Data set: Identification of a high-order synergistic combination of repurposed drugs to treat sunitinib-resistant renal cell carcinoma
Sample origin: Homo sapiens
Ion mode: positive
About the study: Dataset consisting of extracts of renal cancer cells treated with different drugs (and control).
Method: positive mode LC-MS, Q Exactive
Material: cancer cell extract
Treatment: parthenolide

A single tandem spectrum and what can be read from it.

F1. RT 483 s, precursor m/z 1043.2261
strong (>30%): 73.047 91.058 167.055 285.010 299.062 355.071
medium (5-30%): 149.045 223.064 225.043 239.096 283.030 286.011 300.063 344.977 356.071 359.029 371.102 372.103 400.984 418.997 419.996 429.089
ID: Reads as siloxane background ion. Estimated probability 0.95.
